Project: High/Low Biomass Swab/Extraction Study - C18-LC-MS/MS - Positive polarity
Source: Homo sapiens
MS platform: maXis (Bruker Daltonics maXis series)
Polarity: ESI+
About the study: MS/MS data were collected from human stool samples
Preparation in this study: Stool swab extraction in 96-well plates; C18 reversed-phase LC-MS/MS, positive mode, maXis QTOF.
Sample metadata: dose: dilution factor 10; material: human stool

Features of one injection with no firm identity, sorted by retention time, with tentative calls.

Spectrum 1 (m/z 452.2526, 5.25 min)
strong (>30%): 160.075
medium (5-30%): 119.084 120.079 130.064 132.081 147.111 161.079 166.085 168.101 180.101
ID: C26H34N3O4+; most likely C26H33N3O4 as [M+H]+. No structure assigned. Confidence 0.79.
Assigned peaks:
m/z 120.079 C8H10N+
m/z 130.064 C9H8N+
m/z 132.081 C9H10N+
m/z 147.111 C6H15N2O2+
m/z 160.075 C10H10NO+
m/z 166.085 C9H12NO2+
m/z 168.101 C9H14NO2+
m/z 180.101 C10H14NO2+

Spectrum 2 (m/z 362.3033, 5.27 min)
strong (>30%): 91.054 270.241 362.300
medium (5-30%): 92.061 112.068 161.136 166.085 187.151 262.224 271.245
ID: Fragments with one fitting formula: 91.054 C7H7+. Formula candidates: C23H40NO2+ (score 0.42, explains 38%). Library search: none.

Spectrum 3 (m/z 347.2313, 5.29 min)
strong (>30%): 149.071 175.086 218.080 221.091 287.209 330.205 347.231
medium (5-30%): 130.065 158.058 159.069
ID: C20H31N2O3+; most likely C20H30N2O3 as [M+H]+. No structure assigned. Confidence 0.87.
Assigned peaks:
m/z 130.065 C9H8N+
m/z 175.086 C10H11N2O+
m/z 218.080 C12H12NO3+
m/z 221.091 C11H13N2O3+
m/z 287.209 C18H27N2O+ loss of C2H4O2
m/z 330.205 C20H28NO3+ loss of NH3
m/z 347.231 C20H31N2O3+ precursor

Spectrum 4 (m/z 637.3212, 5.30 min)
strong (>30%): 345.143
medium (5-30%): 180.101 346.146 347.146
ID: Best ion formula, uncertain: C34H45N4O8+. Confidence 0.64.
Assigned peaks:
m/z 180.101 C10H14NO2+
m/z 345.143 C18H21N2O5+

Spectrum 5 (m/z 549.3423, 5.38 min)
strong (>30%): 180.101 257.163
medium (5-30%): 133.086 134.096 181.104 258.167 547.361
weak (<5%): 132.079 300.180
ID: Fragments with one fitting formula: 134.096 C9H12N+, 133.086 C6H13O3+. Formula: undetermined. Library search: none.

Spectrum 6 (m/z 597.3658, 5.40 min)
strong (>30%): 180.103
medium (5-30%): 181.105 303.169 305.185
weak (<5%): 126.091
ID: The ion is C33H49N4O6+.

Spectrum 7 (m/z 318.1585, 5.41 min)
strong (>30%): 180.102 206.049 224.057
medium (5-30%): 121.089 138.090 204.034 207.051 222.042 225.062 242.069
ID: Formula: undetermined. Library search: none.

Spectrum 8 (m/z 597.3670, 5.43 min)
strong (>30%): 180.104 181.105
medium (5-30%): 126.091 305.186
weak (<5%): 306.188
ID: The ion is C33H49N4O6+. Some main peaks are unassigned, so the spectrum may be mixed.

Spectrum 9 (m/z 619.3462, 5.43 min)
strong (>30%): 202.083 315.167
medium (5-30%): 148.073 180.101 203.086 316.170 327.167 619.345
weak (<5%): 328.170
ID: [M+Na]+ of C33H48N4O6, probably Stercobilinogen, CCC1C(=O)NC(Cc2[nH]c(Cc3[nH]c(CC4NC(=O)C(C)C4CC)c(C)c3CCC(=O)O)c(CCC(=O)O)c2C)C1C. Confidence 0.76.
Candidates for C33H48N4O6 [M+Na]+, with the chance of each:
0.76 Stercobilinogen, CCC1C(=O)NC(Cc2[nH]c(Cc3[nH]c(CC4NC(=O)C(C)C4CC)c(C)c3CCC(=O)O)c(CCC(=O)O)c2C)C1C
0.24 other
Assigned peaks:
m/z 148.073 C7H11NNaO+
m/z 180.101 C10H14NO2+
m/z 202.083 C10H13NNaO2+
m/z 619.345 C33H48N4NaO6+ precursor

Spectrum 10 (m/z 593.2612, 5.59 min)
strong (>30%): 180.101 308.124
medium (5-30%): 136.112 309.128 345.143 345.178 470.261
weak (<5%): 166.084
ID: [2M+Na]+ of C17H19NO3, probably Piperine, O=C(C=CC=Cc1ccc2c(c1)OCO2)N1CCCCC1. Class: Benzodioxoles. Another ion of the same compound would help confirm this. Confidence 0.86.
Assigned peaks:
m/z 136.112 C9H14N+
m/z 180.101 C10H14NO2+
m/z 308.124 C17H19NNaO3+

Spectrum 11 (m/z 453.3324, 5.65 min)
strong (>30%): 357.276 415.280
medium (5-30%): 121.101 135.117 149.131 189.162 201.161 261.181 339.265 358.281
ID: Fragments with one fitting formula: 149.131 C11H17+, 135.117 C10H15+, 121.101 C9H13+. Formula: undetermined. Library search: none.

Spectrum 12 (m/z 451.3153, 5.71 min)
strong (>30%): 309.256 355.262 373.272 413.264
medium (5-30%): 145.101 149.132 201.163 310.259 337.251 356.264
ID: Formula candidates: C25H43N2O5+ (score 0.50, explains 90%). Assuming C25H43N2O5+: fragments: 373.272 C24H37O3+, 355.262 C24H35O2+, 337.251 C24H33O+, 309.256 C23H33+, 201.163 C15H21+, 149.132 C11H17+, 145.101 C11H13+. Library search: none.

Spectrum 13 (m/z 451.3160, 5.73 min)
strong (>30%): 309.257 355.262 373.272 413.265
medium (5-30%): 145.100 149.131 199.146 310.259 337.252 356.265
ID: Fragments with one fitting formula: 149.131 C11H17+, 145.100 C11H13+. Formula candidates: C25H43N2O5+ (score 0.45, explains 93%). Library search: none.

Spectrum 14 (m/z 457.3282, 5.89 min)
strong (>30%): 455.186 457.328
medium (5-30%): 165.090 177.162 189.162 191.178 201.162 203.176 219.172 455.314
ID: Best ion formula, uncertain: C29H45O4+. Another ion of the same compound would help confirm this.

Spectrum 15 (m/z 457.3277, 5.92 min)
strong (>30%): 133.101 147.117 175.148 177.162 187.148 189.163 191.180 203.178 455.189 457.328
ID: Best ion formula, uncertain: C29H45O4+. Another ion of the same compound would help confirm this.

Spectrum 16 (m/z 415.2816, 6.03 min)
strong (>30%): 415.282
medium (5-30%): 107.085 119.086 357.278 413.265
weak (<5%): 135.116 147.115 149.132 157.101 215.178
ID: The ion is C24H40NaO4+. Class: Steroids and steroid derivatives. Confidence 1.00.
Assigned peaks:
m/z 107.085 C8H11+
m/z 119.086 C9H11+
m/z 135.116 C10H15+
m/z 149.132 C11H17+
m/z 157.101 C12H13+
m/z 215.178 C16H23+
m/z 357.278 C24H37O2+ loss of H3NaO2
m/z 415.282 C24H40NaO4+ precursor

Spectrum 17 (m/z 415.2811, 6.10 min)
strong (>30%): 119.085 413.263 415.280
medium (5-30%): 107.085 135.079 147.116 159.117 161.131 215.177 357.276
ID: The ion is C24H40NaO4+. Class: Steroids and steroid derivatives. Confidence 1.00.
Assigned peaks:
m/z 107.085 C8H11+
m/z 119.085 C9H11+
m/z 135.079 C9H11O+
m/z 147.116 C11H15+
m/z 159.117 C12H15+
m/z 161.131 C12H17+
m/z 415.280 C24H40NaO4+ precursor

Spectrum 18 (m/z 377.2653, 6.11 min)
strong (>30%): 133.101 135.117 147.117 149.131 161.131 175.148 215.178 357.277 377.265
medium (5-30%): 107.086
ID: Best ion formula, uncertain: C23H37O4+. Confidence 0.79.
Assigned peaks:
m/z 133.101 C10H13+
m/z 135.117 C10H15+
m/z 147.117 C11H15+
m/z 149.131 C11H17+
m/z 161.131 C12H17+
m/z 175.148 C13H19+
m/z 215.178 C16H23+
m/z 377.265 C23H37O4+ precursor

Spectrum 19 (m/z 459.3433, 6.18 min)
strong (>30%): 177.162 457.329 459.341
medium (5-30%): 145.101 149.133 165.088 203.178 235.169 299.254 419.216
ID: Fragments with one fitting formula: 145.101 C11H13+. Formula: undetermined. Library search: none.

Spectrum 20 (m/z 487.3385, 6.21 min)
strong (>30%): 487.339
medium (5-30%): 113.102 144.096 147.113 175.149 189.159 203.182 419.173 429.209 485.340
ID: Best ion formula, uncertain: C30H47O5+. This spectrum alone may not be enough to confirm it. Some main peaks are unassigned, so the spectrum may be mixed.

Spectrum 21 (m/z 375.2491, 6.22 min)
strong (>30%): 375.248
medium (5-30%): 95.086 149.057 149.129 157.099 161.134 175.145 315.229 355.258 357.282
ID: Best ion formula, uncertain: C21H36NaO4+.

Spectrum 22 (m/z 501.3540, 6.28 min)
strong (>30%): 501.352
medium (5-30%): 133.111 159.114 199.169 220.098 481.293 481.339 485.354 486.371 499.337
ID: Formula: undetermined. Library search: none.

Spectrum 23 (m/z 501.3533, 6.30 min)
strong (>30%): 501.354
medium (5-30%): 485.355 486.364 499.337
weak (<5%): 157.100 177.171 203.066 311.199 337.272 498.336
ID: Fragments with one fitting formula: 157.100 C12H13+. Formula: undetermined. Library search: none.

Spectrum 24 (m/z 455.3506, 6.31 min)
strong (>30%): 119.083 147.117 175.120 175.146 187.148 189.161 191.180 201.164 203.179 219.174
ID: The ion is C30H47O3+.

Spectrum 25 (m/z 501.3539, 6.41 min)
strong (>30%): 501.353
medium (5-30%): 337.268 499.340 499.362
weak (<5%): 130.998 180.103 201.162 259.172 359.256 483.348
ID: Best ion formula, uncertain: C29H50NaO5+. This spectrum alone may not be enough to confirm it.

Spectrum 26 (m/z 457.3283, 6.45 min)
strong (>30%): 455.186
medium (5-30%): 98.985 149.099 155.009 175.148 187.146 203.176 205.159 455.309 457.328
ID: Best ion formula, uncertain: C29H45O4+. This scan alone may not settle the call. Some main peaks are unassigned, so the spectrum may be mixed.

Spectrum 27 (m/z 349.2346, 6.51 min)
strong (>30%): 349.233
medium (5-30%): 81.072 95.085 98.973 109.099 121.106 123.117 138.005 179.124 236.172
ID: The ion is C19H34NaO4+. Another ion of the same compound would help confirm this.

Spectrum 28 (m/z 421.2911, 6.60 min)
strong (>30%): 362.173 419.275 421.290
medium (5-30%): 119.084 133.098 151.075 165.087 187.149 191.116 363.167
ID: Formula: undetermined. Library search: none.

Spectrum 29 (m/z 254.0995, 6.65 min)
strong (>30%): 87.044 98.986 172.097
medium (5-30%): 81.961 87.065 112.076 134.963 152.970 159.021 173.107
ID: Fragments with one fitting formula: 172.097 C8H14NO3+, 112.076 C6H10NO+, 87.044 C4H7O2+. Formula: undetermined. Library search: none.

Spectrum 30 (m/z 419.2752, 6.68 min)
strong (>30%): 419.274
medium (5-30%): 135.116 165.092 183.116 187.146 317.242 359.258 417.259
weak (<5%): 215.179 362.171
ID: Best ion formula, uncertain: C23H40NaO5+.

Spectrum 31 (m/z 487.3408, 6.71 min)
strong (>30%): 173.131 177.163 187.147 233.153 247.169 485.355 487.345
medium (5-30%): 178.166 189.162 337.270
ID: Fragments with one fitting formula: 173.131 C13H17+. Formula: undetermined. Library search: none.

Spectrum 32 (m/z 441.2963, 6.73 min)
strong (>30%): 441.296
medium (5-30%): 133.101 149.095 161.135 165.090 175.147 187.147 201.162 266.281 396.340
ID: Fragments with one fitting formula: 133.101 C10H13+. Formula: undetermined. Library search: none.

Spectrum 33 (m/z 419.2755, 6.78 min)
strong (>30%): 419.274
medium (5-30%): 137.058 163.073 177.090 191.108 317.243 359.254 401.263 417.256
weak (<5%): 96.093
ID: Best ion formula, uncertain: C23H40NaO5+. This scan alone may not settle the call.

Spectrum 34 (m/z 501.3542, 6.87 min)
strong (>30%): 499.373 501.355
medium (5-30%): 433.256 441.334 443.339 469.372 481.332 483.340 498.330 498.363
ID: Losses from the precursor: C2H4O2 to 441.334. Formula: undetermined. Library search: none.
